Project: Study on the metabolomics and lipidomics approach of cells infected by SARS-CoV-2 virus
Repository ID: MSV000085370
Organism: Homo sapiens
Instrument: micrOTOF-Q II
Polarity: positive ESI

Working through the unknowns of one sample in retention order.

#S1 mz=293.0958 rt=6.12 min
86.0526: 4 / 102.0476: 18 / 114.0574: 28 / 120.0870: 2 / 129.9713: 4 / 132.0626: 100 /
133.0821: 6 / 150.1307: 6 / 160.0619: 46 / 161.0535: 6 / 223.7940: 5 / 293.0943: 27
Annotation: The ion is C10H17N2O8+. A better scan would help confirm this.

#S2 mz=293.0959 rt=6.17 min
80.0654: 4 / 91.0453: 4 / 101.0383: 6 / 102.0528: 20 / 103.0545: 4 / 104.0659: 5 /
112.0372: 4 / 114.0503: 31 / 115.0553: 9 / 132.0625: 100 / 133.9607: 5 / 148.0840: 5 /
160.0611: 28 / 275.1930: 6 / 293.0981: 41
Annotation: Best ion formula, uncertain: C10H17N2O8+. A better scan would help confirm this.

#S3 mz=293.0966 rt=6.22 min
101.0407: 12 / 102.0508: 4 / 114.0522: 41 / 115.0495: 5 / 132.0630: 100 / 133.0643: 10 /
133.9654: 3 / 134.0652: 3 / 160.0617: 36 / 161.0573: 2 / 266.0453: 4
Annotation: Best ion formula, uncertain: C10H17N2O8+. A better scan would help confirm this.

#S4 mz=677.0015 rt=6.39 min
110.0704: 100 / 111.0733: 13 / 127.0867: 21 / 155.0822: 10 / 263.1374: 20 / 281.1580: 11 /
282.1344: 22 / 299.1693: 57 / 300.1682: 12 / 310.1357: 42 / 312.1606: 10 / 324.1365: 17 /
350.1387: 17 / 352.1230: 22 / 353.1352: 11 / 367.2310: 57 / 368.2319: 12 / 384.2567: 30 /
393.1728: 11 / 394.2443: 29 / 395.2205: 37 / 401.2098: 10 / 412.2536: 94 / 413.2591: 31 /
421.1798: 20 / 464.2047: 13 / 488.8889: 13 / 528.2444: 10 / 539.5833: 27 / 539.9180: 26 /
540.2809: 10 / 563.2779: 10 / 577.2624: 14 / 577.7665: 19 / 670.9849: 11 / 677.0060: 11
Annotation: By mass alone: 127.0867 C6H11N2O+.

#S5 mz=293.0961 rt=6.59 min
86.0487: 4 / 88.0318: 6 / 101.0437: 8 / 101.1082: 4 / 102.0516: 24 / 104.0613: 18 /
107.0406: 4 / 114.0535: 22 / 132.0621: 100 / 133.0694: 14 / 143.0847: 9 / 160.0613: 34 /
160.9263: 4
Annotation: Best ion formula, uncertain: C10H17N2O8+. A better scan would help confirm this.

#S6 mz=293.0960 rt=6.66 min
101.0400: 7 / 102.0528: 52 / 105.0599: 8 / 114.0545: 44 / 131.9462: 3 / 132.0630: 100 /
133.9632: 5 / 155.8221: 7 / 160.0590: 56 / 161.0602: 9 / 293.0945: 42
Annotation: The ion is C10H17N2O8+. A better scan would help confirm this.

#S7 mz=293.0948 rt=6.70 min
101.0420: 4 / 102.0467: 7 / 103.0525: 7 / 104.0694: 6 "C4H10NO2+" / 113.9580: 5 / 114.0503: 44 /
115.9869: 5 / 124.0088: 4 / 132.0642: 100 "C5H10NO3+" / 133.0609: 6 "C4H9N2O3+" / 133.9666: 4 / 151.9831: 6 /
159.8875: 3 / 160.0611: 16 "C9H8N2O+•" / 161.0897: 3 / 293.0988: 43 "C10H17N2O8+ precursor"
Annotation: [M+H]+ of C10H16N2O8; best candidate, uncertain: EDTA, O=C(O)CN(CCN(CC(=O)O)CC(=O)O)CC(=O)O. A better scan would help confirm this.
Possible structures for C10H16N2O8 [M+H]+ (probability): EDTA, O=C(O)CN(CCN(CC(=O)O)CC(=O)O)CC(=O)O: 0.70; O=CC(O)N(CCN(CC(=O)O)CC(=O)O)CC(=O)O: 0.04; CC(=O)ON(CCN(CC(=O)O)CC(=O)O)CC(=O)O: 0.04; O=COCN(CCN(CC(=O)O)CC(=O)O)CC(=O)O: 0.03; none of these: 0.19

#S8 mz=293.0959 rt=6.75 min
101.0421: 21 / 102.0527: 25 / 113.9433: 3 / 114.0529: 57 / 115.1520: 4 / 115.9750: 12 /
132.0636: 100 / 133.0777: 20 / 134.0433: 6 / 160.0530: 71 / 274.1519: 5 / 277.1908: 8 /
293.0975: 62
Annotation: The ion is C10H17N2O8+. A better scan would help confirm this.

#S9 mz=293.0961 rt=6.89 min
100.0152: 10 / 102.0489: 9 / 103.0497: 8 "C3H7N2O2+" / 114.0473: 40 / 115.0448: 4 / 132.0655: 100 "C5H10NO3+" /
134.0902: 3 / 160.0619: 64 "C9H8N2O+•" / 160.8020: 5 / 248.0718: 3
Annotation: [M+H]+ of C10H16N2O8, probably EDTA, O=C(O)CN(CCN(CC(=O)O)CC(=O)O)CC(=O)O.
Possible structures for C10H16N2O8 [M+H]+ (probability): EDTA, O=C(O)CN(CCN(CC(=O)O)CC(=O)O)CC(=O)O: 0.86; none of these: 0.14

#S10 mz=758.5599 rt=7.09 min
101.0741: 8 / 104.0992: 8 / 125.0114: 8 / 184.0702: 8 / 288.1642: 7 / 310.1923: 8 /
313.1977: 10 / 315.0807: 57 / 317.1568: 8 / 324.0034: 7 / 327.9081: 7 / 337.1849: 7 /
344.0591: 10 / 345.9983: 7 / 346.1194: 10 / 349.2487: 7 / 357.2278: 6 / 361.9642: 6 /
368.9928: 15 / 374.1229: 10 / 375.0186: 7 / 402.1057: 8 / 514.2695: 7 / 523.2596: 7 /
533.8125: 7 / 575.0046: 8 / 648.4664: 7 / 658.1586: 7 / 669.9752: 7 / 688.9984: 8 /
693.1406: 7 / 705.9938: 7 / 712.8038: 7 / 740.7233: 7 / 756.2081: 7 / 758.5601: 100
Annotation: Best ion formula, uncertain: C42H81NO8P+. A better scan would help confirm this.

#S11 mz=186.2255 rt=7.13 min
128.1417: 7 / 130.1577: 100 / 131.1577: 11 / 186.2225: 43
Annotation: Unassigned.

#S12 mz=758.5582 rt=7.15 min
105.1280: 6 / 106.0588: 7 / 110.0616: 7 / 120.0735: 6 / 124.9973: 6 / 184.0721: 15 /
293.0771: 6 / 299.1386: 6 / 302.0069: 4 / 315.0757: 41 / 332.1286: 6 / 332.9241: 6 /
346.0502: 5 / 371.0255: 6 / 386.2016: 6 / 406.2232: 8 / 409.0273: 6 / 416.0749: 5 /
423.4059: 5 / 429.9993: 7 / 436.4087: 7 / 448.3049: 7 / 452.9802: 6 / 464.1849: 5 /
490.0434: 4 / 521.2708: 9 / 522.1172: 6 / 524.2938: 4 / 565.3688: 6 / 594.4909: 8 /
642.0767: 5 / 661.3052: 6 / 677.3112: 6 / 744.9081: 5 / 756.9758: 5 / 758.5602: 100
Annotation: Best ion formula, uncertain: C42H81NO8P+. A better scan would help confirm this.

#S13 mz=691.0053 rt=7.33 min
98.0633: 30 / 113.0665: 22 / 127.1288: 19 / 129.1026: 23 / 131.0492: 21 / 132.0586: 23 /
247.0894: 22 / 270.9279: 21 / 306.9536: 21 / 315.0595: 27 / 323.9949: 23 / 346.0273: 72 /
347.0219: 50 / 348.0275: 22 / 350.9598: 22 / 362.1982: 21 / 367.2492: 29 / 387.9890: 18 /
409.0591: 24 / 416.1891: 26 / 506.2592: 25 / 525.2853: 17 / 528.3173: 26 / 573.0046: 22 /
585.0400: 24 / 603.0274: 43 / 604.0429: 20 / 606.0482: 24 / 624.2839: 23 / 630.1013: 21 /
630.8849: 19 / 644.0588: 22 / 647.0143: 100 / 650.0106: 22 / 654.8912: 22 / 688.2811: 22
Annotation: Precursor loses CO2 to 647.0143.

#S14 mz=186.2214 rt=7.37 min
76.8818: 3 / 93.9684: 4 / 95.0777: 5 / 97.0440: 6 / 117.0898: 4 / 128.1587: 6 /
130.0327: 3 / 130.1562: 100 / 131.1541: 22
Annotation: Best ion formula, uncertain: C12H28N+. Some main peaks are unassigned, so the spectrum may be mixed.

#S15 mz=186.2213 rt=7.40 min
126.9622: 6 / 130.1578: 100 "C8H20N+" / 131.1586: 27 / 186.2218: 26 "C12H28N+ precursor"
Annotation: Best ion formula, uncertain: C12H28N+. A better scan would help confirm this.
